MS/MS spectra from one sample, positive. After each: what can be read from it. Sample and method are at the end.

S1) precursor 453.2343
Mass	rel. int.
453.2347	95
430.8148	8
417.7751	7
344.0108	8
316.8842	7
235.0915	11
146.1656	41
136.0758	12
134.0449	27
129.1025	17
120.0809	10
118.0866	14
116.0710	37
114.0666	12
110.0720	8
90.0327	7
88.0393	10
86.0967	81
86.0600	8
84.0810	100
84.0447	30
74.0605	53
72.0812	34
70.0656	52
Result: Low-mass fragments fit 146.1656 C7H20N3+, 129.1025 C6H13N2O+, 120.0809 C8H10N+, 118.0866 C5H12NO2+, 116.0710 C5H10NO2+, 88.0393 C3H6NO2+, 86.0967 C5H12N+, 86.0600 C4H8NO+, 84.0810 C5H10N+, 84.0447 C4H6NO+, 74.0605 C3H8NO+, 72.0812 C4H10N+, 70.0656 C4H8N+. Tentative formulas, best first: C21H33N4O7+ 0.12. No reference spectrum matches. Elutes at 118 s.

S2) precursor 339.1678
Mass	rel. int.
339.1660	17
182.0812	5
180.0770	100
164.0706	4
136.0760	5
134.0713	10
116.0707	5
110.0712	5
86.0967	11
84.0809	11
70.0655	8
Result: Low-mass fragments fit 136.0760 C8H10NO+, 134.0713 C7H8N3+, 116.0707 C5H10NO2+, 110.0712 C5H8N3+, 86.0967 C5H12N+, 84.0809 C5H10N+, 70.0655 C4H8N+. Formula: undetermined. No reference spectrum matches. Elutes at 119 s.

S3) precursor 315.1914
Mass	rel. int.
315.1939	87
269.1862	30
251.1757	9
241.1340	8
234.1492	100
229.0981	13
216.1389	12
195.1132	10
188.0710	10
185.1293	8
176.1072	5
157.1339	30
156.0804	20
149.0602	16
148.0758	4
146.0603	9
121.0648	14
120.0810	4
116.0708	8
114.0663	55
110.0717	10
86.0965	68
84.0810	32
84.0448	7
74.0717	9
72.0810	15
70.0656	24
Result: Ion formula probably C15H27N2O5+. Likely class: Carboxylic acids and derivatives. Elutes at 155 s.
Fragment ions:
  315.1939 = C15H27N2O5+ (precursor)
  269.1862 = C14H25N2O3+
  251.1757 = C14H23N2O2+
  234.1492 = C14H20NO2+
  216.1389 = C14H18NO+
  195.1132 = C10H15N2O2+
  185.1293 = C9H17N2O2+
  157.1339 = C8H17N2O+
  156.0804 = C11H10N+
  149.0602 = C9H9O2+
  148.0758 = C9H10NO+
  146.0603 = C9H8NO+
  121.0648 = C8H9O+
  120.0810 = C8H10N+
  86.0965 = C5H12N+
  84.0810 = C5H10N+
  84.0448 = C4H6NO+
  72.0810 = C4H10N+
  70.0656 = C4H8N+

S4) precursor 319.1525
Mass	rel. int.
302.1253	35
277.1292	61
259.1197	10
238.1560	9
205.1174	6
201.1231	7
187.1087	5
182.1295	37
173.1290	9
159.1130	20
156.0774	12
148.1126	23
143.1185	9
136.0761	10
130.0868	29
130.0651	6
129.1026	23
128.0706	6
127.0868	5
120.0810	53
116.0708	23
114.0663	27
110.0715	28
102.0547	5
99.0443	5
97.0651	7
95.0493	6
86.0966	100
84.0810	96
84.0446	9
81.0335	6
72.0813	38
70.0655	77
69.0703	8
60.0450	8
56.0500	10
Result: Mass differences fit NH3 to 302.1253. Tentative formulas, best first: C14H19N6O3+ 0.50. Top candidate: [M+H]+ of C14H18N6O3. Under C14H19N6O3+: fragment formulas: 302.1253 C14H16N5O3+, 277.1292 C13H17N4O3+, 259.1197 C13H15N4O2+, 187.1087 C8H15N2O3+, 182.1295 C9H16N3O+, 159.1130 C7H15N2O2+, 156.0774 C6H10N3O2+, 148.1126 C10H14N+, 143.1185 C7H15N2O+, 136.0761 C8H10NO+, 130.0868 C6H12NO2+, 130.0651 C9H8N+, 129.1026 C6H13N2O+, 128.0706 C6H10NO2+, 127.0868 C6H11N2O+, 120.0810 C8H10N+, 116.0708 C5H10NO2+, 114.0663 C4H8N3O+, 110.0715 C5H8N3+, 102.0547 C4H8NO2+, 99.0443 C5H7O2+, 97.0651 C6H9O+, 95.0493 C6H7O+, 86.0966 C5H12N+, 84.0810 C5H10N+, 84.0446 C4H6NO+, 81.0335 C5H5O+, 72.0813 C4H10N+, 70.0655 C4H8N+, 69.0703 C5H9+, 60.0450 C2H6NO+, 56.0500 C3H6N+. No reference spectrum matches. Elutes at 135 s.

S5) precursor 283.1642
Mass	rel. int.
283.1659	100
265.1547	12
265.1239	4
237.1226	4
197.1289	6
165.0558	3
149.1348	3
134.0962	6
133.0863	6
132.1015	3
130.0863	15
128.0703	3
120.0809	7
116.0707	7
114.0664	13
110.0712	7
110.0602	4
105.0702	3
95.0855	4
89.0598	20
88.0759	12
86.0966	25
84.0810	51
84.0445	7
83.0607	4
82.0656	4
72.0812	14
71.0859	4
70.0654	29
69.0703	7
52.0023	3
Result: Mass differences fit H2O to 265.1547. Tentative formulas, best first: C14H23N2O4+ 0.71. Top candidate: [M+H]+ of C14H22N2O4. Under C14H23N2O4+: peaks explained: 265.1547 C14H21N2O3+, 237.1226 C12H17N2O3+, 197.1289 C10H17N2O2+, 165.0558 C9H9O3+, 134.0962 C9H12N+, 132.1015 C6H14NO2+, 130.0863 C6H12NO2+, 128.0703 C6H10NO2+, 120.0809 C8H10N+, 116.0707 C5H10NO2+, 110.0602 C6H8NO+, 105.0702 C8H9+, 95.0855 C7H11+, 88.0759 C4H10NO+, 86.0966 C5H12N+, 84.0810 C5H10N+, 84.0445 C4H6NO+, 83.0607 C4H7N2+, 82.0656 C5H8N+, 72.0812 C4H10N+, 71.0859 C5H11+, 70.0654 C4H8N+, 69.0703 C5H9+. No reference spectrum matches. Elutes at 128 s.

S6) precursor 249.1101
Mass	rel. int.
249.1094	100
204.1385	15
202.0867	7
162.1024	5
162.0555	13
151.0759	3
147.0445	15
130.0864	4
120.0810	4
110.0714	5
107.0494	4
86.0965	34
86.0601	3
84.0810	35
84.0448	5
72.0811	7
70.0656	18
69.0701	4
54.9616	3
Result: Low-mass fragments fit 120.0810 C8H10N+, 107.0494 C7H7O+, 86.0965 C5H12N+, 86.0601 C4H8NO+, 84.0810 C5H10N+, 84.0448 C4H6NO+, 72.0811 C4H10N+, 70.0656 C4H8N+, 69.0701 C5H9+. Formula: undetermined. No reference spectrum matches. Elutes at 124 s.

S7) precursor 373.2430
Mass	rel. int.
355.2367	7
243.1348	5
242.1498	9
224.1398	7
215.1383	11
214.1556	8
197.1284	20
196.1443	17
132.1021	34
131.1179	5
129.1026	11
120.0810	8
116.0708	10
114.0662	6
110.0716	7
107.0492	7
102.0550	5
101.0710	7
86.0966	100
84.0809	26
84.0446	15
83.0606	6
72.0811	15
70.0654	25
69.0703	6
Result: Tentatively Gln-Leu-Ile, CCC(C)C(NC(=O)C(CC(C)C)NC(=O)C(N)CCC(N)=O)C(=O)O or a related isomer (C17H32N4O5, [M+H]+). Elutes at 160 s.
Fragment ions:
  243.1348 = C11H19N2O4+
  242.1498 = C11H20N3O3+
  224.1398 = C11H18N3O2+
  215.1383 = C10H19N2O3+
  214.1556 = C10H20N3O2+
  197.1284 = C10H17N2O2+
  196.1443 = C10H18N3O+
  132.1021 = C6H14NO2+
  131.1179 = C6H15N2O+
  129.1026 = C6H13N2O+
  120.0810 = C8H10N+
  116.0708 = C5H10NO2+
  114.0662 = C4H8N3O+
  110.0716 = C5H8N3+
  107.0492 = C7H7O+
  102.0550 = C4H8NO2+
  101.0710 = C4H9N2O+
  86.0966 = C5H12N+
  84.0809 = C5H10N+
  84.0446 = C4H6NO+
  83.0606 = C4H7N2+
  72.0811 = C4H10N+
  70.0654 = C4H8N+
  69.0703 = C5H9+

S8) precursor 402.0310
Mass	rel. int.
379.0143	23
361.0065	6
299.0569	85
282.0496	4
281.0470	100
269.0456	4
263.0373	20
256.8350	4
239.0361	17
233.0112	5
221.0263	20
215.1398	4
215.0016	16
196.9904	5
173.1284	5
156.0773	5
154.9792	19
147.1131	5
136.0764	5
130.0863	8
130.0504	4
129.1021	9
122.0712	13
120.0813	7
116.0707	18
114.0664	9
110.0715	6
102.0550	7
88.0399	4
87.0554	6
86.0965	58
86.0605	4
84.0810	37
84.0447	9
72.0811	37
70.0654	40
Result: Low-mass fragments fit 147.1131 C6H15N2O2+, 122.0712 C6H8N3+, 120.0813 C8H10N+, 116.0707 C5H10NO2+, 102.0550 C4H8NO2+, 87.0554 C3H7N2O+, 86.0965 C5H12N+, 84.0810 C5H10N+, 84.0447 C4H6NO+, 72.0811 C4H10N+, 70.0654 C4H8N+. Tentative formulas, best first: C18H13ClN3O4S+ 0.21. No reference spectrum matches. Elutes at 124 s.

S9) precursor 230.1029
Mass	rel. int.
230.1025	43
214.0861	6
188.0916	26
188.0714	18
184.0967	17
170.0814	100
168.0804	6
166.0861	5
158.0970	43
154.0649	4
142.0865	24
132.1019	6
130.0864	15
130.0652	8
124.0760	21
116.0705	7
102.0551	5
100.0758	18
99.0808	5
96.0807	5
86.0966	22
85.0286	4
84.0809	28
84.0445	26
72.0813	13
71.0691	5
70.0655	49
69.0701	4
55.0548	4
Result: Ion formula probably C10H16NO5+. The call may need more than this one scan. Elutes at 119 s.
Fragment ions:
  230.1025 = C10H16NO5+ (precursor)
  188.0916 = C8H14NO4+
  184.0967 = C9H14NO3+
  170.0814 = C8H12NO3+
  166.0861 = C9H12NO2+
  142.0865 = C7H12NO2+
  132.1019 = C6H14NO2+
  130.0864 = C6H12NO2+
  130.0652 = C9H8N+
  124.0760 = C7H10NO+
  116.0705 = C5H10NO2+
  102.0551 = C4H8NO2+
  100.0758 = C5H10NO+
  99.0808 = C6H11O+
  96.0807 = C6H10N+
  86.0966 = C5H12N+
  85.0286 = C4H5O2+
  84.0809 = C5H10N+
  84.0445 = C4H6NO+
  72.0813 = C4H10N+
  70.0655 = C4H8N+
  69.0701 = C5H9+
  55.0548 = C4H7+

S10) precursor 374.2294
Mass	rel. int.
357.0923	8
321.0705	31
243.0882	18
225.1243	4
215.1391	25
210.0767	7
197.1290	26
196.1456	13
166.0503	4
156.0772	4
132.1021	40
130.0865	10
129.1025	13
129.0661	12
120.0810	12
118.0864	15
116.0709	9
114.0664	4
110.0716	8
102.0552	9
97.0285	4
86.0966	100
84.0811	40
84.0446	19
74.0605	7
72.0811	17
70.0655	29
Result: Low-mass fragments fit 130.0865 C6H12NO2+, 129.1025 C6H13N2O+, 129.0661 C5H9N2O2+, 120.0810 C8H10N+, 118.0864 C5H12NO2+, 116.0709 C5H10NO2+, 102.0552 C4H8NO2+, 86.0966 C5H12N+, 84.0811 C5H10N+, 84.0446 C4H6NO+, 74.0605 C3H8NO+, 72.0811 C4H10N+, 70.0655 C4H8N+. Formula: undetermined. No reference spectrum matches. Elutes at 155 s.

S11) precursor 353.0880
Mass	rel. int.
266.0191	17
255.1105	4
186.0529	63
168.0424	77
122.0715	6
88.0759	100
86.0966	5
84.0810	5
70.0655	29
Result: Likely metal adduct ion. Elutes at 133 s.

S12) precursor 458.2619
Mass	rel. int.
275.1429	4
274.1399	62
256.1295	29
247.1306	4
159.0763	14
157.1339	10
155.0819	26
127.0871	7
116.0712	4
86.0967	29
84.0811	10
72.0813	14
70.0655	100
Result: Low-mass fragments fit 159.0763 C6H11N2O3+, 157.1339 C8H17N2O+, 127.0871 C6H11N2O+, 86.0967 C5H12N+, 84.0811 C5H10N+, 72.0813 C4H10N+, 70.0655 C4H8N+. Formula: undetermined. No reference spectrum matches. Elutes at 121 s.

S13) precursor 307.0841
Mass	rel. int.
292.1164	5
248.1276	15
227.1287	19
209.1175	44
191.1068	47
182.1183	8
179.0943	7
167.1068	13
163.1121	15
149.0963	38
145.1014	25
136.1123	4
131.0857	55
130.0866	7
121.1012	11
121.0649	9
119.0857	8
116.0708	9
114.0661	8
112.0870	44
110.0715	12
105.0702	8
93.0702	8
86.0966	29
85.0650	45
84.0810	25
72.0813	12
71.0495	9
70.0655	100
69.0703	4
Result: Mass differences fit SO3 to 227.1287. Low-mass fragments fit 163.1121 C11H15O+, 149.0963 C10H13O+, 145.1014 C11H13+, 131.0857 C10H11+, 121.1012 C9H13+, 119.0857 C9H11+, 116.0708 C5H10NO2+, 114.0661 C4H8N3O+, 105.0702 C8H9+, 93.0702 C7H9+, 86.0966 C5H12N+, 85.0650 C5H9O+, 84.0810 C5H10N+, 72.0813 C4H10N+, 71.0495 C4H7O+, 70.0655 C4H8N+. Tentative formulas, best first: C15H16ClN2O3+ 0.08. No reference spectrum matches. Elutes at 124 s.

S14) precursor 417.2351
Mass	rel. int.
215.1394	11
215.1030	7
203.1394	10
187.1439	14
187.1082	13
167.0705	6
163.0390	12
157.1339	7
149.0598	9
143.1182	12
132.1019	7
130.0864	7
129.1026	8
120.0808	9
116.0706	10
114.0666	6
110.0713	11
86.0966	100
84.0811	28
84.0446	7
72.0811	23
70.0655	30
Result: Ion formula probably C18H33N4O7+. Elutes at 148 s.
Fragment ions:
  215.1394 = C10H19N2O3+
  215.1030 = C9H15N2O4+
  203.1394 = C9H19N2O3+
  187.1439 = C9H19N2O2+
  187.1082 = C8H15N2O3+
  167.0705 = C9H11O3+
  163.0390 = C9H7O3+
  157.1339 = C8H17N2O+
  149.0598 = C9H9O2+
  143.1182 = C7H15N2O+
  132.1019 = C6H14NO2+
  130.0864 = C6H12NO2+
  129.1026 = C6H13N2O+
  120.0808 = C8H10N+
  116.0706 = C5H10NO2+
  114.0666 = C4H8N3O+
  110.0713 = C5H8N3+
  86.0966 = C5H12N+
  84.0811 = C5H10N+
  84.0446 = C4H6NO+
  72.0811 = C4H10N+
  70.0655 = C4H8N+

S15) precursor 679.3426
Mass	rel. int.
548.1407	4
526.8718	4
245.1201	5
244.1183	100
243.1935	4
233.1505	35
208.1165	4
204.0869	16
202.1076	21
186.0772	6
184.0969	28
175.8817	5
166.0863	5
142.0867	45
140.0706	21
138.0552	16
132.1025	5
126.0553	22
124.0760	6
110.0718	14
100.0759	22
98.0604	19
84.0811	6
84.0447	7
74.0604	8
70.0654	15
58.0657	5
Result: Low-mass fragments fit 142.0867 C7H12NO2+, 126.0553 C6H8NO2+, 124.0760 C7H10NO+, 100.0759 C5H10NO+, 98.0604 C5H8NO+, 84.0811 C5H10N+, 84.0447 C4H6NO+, 74.0604 C3H8NO+, 70.0654 C4H8N+. Formula: undetermined. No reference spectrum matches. Elutes at 125 s.

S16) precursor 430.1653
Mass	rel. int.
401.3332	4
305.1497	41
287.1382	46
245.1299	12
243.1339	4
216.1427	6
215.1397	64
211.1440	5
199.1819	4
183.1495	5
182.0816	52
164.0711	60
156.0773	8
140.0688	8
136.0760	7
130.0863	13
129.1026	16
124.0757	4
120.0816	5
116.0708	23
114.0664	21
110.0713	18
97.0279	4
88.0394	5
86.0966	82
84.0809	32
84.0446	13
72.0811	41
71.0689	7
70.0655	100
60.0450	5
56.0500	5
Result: Low-mass fragments fit 136.0760 C8H10NO+, 129.1026 C6H13N2O+, 116.0708 C5H10NO2+, 110.0713 C5H8N3+, 86.0966 C5H12N+, 84.0809 C5H10N+, 84.0446 C4H6NO+, 72.0811 C4H10N+, 70.0655 C4H8N+. Tentative formulas, best first: C18H28N3O7S+ 0.10. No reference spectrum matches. Elutes at 125 s.
